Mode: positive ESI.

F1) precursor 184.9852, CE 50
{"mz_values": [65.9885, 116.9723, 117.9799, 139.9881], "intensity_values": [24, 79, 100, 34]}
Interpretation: Reads as inorganic or metal-containing ion. Elutes at 13.1 min.

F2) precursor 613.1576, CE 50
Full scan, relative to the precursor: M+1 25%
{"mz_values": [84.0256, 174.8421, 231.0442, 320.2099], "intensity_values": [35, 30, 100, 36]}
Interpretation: Ion formula probably C21H34NaO19+. Elutes at 13.1 min.

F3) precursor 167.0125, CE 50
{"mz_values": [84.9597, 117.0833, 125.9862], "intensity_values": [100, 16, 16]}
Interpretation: Reads as inorganic or metal-containing ion. A better scan would help confirm this. Elutes at 13.1 min.

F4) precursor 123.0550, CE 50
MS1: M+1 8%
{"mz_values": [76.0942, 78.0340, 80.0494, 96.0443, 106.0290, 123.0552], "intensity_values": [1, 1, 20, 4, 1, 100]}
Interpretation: Likely Nicotinamide, NC(=O)c1cccnc1 (C6H6N2O, [M+H]+). Likely class: Pyridines and derivatives. Elutes at 13.1 min.
Peaks: 78.0340 = C5H4N+ (CH3NO lost); 80.0494 = C5H6N+ (HNCO lost); 96.0443 = C5H6NO+ (HCN lost); 106.0290 = C6H4NO+ (NH3 lost); 123.0552 = precursor
Candidates for C6H6N2O [M+H]+, with the chance of each: Nicotinamide, NC(=O)c1cccnc1: 71%; other: 29%

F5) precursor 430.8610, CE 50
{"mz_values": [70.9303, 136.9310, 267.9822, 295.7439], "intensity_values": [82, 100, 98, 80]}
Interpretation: Reads as inorganic or metal-containing ion. Elutes at 13.1 min.

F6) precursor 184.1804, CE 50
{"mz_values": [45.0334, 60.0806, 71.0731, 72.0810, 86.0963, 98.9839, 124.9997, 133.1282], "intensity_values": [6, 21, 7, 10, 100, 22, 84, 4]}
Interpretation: Ion formula probably C10H22N3+. The spectrum may be mixed. Elutes at 13.1 min.
Peaks: 60.0806 = C3H10N+ (C7H12N2 lost); 72.0810 = C4H10N+ (C6H12N2 lost); 86.0963 = C5H12N+ (C5H10N2 lost)

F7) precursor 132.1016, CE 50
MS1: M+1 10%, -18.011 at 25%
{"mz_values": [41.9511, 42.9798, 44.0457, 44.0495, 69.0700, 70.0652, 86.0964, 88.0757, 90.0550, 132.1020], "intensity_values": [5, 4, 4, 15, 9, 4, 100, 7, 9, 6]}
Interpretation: [M+H]+ of C6H13NO2; a weak lead is Leucine, CC(C)CC(N)C(=O)O or something close to it. Likely class: Carboxylic acids and derivatives. Elutes at 13.1 min.
Peaks: 44.0495 = C2H6N+ (C4H8O2 lost); 69.0700 = C5H9+ (CH5NO2 lost); 70.0652 = C4H8N+ (C2H6O2 lost); 86.0964 = C5H12N+ (CH2O2 lost); 88.0757 = C4H10NO+ (C2H4O lost); 90.0550 = C3H8NO2+ (C3H6 lost); 132.1020 = precursor
Candidates for C6H13NO2 [M+H]+, with the chance of each: Leucine, CC(C)CC(N)C(=O)O: 29%; Isoleucine, CCC(C)C(N)C(=O)O: 10%; other: 61%

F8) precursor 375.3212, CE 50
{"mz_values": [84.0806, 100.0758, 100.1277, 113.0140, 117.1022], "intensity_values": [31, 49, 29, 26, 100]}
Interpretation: Ion formula probably C20H43N2O4+. The spectrum may be mixed. Elutes at 13.1 min.
Peaks: 84.0806 = C5H10N+; 100.0758 = C5H10NO+; 117.1022 = C5H13N2O+

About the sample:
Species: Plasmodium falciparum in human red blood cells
Instrument: Thermo Orbitrap Exploris 240
Sample metadata: time: 12 h; strain: PfD7-GFP; material: red blood cells; dose: 41 µM; health: infected; chromatography: HILIC; Atlantis Premier BEH Z-HILIC (100 x 2.1mm, 1.7um)
Title: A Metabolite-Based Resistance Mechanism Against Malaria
